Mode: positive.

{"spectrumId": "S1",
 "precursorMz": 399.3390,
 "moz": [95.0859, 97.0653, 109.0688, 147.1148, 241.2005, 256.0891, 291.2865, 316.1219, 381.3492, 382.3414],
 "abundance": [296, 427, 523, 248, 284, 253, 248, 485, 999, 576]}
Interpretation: Small ions: 97.0653 C6H9O+, 95.0859 C7H11+. It comes off at 8.4 min.

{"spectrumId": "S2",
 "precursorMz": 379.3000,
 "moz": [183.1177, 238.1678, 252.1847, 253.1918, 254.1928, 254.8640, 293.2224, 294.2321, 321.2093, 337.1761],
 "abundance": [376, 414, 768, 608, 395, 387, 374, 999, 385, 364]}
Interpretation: Not annotated. It comes off at 8.6 min.

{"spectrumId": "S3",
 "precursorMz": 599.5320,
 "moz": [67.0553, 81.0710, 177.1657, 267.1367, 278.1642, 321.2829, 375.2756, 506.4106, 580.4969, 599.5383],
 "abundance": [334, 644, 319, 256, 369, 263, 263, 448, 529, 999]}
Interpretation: No annotation. It comes off at 8.4 min.

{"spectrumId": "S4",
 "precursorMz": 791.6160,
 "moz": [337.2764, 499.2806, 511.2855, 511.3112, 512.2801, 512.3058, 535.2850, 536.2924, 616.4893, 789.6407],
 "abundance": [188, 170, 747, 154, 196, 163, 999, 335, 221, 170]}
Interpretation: Best ion formula, uncertain: C49H84NaO6+. Another ion of the same compound would help confirm this. It comes off at 8.4 min.

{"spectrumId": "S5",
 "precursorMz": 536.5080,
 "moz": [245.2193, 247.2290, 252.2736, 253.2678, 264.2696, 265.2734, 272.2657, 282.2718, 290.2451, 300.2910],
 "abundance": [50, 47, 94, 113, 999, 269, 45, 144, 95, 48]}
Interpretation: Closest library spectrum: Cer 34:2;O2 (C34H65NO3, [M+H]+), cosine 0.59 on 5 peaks; too weak to name it. It comes off at 8.4 min.

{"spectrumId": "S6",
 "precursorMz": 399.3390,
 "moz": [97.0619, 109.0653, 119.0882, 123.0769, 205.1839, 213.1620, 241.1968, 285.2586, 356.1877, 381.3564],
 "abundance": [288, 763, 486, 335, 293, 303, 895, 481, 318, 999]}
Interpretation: Small ions: 109.0653 C7H9O+. It comes off at 8.4 min.

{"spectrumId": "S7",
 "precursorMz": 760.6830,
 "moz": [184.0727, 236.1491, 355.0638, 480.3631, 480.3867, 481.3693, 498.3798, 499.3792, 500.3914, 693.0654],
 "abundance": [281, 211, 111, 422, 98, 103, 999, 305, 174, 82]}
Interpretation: Best ion formula, uncertain: C48H90NO5+. This scan alone may not settle the call. It comes off at 8.6 min.

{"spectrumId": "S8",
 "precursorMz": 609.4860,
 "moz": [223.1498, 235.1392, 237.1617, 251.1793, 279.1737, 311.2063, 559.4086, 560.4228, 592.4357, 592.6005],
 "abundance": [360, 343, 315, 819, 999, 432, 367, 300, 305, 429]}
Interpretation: No annotation. It comes off at 8.4 min.

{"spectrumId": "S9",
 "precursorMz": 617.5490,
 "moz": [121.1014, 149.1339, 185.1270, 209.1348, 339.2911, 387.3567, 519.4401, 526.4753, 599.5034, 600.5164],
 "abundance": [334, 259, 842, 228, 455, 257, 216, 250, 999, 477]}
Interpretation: Small ions: 121.1014 C9H13+. It comes off at 8.4 min.

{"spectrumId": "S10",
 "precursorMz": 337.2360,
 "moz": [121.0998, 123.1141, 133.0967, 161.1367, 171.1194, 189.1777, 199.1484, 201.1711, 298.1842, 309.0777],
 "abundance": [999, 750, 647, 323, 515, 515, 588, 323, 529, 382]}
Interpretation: Tentatively Dibutyl sebacate, CCCCOC(=O)CCCCCCCCC(=O)OCCCC or a related isomer (C18H34O4, [M+Na]+). It comes off at 8.4 min.

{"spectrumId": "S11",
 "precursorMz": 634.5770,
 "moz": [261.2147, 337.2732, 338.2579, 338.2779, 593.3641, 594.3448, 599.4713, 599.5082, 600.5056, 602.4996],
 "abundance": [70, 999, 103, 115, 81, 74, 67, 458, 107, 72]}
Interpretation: Best ion formula, uncertain: C40H76NO4+. It comes off at 8.5 min.
Assigned peaks: 337.2732 = C21H37O3+

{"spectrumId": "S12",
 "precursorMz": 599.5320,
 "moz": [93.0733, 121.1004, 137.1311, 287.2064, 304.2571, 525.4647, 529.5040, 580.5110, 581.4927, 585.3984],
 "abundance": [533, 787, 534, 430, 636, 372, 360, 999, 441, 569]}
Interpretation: No annotation. It comes off at 8.4 min.

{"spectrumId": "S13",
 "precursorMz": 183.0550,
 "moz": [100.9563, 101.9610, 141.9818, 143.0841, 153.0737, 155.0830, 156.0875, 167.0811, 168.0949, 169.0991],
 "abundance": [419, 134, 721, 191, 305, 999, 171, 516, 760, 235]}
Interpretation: No annotation. It comes off at 8.3 min.

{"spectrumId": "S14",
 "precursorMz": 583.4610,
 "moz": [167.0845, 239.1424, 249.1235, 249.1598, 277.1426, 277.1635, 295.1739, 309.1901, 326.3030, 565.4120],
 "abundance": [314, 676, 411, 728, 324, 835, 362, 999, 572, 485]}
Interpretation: No confident match or formula. It comes off at 8.4 min.

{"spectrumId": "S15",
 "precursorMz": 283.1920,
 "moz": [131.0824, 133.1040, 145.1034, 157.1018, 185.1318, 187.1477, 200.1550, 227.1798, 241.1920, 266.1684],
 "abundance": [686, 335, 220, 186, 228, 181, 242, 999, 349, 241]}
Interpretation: Not annotated. It comes off at 8.4 min.

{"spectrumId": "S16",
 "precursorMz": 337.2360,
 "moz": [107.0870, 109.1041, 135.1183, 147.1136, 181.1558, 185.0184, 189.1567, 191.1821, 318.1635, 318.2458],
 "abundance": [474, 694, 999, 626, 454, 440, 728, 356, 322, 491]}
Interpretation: Small ions: 147.1136 C6H15N2O2+. It comes off at 8.4 min.

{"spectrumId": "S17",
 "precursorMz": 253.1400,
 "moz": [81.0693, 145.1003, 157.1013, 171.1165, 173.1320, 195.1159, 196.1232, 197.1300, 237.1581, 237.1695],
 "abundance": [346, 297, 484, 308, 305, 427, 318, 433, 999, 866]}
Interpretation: No annotation. It comes off at 8.4 min.

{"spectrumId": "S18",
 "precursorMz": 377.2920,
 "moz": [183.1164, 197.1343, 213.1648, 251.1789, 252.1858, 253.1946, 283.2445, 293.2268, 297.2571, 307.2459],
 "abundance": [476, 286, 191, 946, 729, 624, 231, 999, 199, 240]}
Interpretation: No annotation. It comes off at 8.4 min.

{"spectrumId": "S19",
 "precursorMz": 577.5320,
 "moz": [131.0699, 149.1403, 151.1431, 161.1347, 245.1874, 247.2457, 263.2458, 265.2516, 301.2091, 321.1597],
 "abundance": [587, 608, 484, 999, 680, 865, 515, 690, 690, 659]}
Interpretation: Small ions: 149.1403 C5H17N4O+. It comes off at 8.5 min.

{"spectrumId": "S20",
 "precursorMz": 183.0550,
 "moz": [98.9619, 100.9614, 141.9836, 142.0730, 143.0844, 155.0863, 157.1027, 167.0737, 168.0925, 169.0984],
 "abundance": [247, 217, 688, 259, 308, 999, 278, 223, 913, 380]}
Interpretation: No annotation. It comes off at 8.4 min.

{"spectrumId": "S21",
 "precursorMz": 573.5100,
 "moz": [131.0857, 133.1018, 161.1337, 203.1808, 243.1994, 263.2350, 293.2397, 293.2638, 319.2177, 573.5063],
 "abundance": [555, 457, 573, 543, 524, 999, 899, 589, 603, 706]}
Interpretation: Small ions: 133.1018 C10H13+, 131.0857 C10H11+. It comes off at 8.5 min.

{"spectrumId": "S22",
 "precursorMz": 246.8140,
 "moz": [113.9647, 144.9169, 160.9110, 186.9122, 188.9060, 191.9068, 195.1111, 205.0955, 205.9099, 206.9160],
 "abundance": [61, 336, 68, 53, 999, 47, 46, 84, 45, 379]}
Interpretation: Reads as inorganic or metal-containing ion. Estimated probability 0.80. It comes off at 8.7 min.

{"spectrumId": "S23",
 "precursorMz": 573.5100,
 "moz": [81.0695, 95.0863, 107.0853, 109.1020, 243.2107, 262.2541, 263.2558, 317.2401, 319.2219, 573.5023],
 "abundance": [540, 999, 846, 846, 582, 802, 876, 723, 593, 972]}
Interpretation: Small ions: 109.1020 C8H13+, 107.0853 C8H11+, 95.0863 C7H11+, 81.0695 C6H9+. It comes off at 8.6 min.

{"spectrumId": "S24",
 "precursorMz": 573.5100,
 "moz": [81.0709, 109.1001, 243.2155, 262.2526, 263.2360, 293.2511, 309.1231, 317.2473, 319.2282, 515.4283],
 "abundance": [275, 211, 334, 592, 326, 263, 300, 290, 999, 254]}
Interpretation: No confident match or formula. It comes off at 8.5 min.

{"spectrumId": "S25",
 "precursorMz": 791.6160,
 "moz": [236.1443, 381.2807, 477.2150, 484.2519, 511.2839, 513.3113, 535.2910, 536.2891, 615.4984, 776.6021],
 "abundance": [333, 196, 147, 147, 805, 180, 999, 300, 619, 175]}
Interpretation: Best ion formula, uncertain: C49H84NaO6+. Another ion of the same compound would help confirm this. It comes off at 8.4 min.

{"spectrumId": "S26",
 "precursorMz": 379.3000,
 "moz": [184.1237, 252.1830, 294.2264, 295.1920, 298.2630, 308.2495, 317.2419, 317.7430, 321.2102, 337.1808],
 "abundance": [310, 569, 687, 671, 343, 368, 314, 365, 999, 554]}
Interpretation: No annotation. It comes off at 8.6 min.

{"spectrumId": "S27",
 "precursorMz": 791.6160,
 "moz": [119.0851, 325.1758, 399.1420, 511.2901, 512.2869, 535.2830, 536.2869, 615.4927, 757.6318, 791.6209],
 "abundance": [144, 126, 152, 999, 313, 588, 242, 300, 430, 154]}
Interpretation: Best ion formula, uncertain: C49H84NaO6+. Another ion of the same compound would help confirm this. It comes off at 8.4 min.

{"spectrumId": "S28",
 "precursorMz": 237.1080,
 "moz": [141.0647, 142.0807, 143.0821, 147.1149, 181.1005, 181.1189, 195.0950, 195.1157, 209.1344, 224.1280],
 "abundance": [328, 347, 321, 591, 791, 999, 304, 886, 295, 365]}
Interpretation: Small ions: 143.0821 C6H11N2O2+. It comes off at 8.4 min.

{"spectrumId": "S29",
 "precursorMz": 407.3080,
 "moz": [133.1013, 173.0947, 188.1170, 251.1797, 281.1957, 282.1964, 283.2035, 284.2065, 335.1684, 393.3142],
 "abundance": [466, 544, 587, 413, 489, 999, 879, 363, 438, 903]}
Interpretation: Small ions: 133.1013 C10H13+. It comes off at 8.6 min.

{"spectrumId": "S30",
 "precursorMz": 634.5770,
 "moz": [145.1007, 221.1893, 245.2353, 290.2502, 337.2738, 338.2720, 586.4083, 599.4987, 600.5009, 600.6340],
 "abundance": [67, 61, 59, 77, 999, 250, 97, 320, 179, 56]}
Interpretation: Best ion formula, uncertain: C40H76NO4+. It comes off at 8.5 min.
Assigned peaks: 337.2738 = C21H37O3+; 145.1007 = C11H13+

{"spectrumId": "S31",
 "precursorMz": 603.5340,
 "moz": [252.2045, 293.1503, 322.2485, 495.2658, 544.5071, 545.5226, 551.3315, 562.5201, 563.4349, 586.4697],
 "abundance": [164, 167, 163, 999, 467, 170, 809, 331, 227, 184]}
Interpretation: Not annotated. It comes off at 8.5 min.

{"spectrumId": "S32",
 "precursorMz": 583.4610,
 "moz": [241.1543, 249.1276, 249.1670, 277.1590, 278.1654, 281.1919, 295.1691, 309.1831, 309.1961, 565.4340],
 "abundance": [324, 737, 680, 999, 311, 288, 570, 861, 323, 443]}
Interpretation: Unknown. It comes off at 8.5 min.

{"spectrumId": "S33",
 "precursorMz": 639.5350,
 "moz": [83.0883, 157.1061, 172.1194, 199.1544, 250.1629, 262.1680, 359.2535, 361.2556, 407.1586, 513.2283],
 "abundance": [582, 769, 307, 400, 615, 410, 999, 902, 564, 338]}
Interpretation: Small ions: 172.1194 C6H14N5O+. It comes off at 8.4 min.

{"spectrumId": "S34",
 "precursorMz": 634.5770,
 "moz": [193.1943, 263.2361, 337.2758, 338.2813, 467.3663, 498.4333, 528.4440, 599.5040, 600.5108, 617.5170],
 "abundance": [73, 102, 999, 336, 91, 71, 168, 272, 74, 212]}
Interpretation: Best ion formula, uncertain: C40H76NO4+. It comes off at 8.5 min.
Assigned peaks: 337.2758 = C21H37O3+

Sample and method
Instrument: Xevo TQ MS
Run type: blank
Title: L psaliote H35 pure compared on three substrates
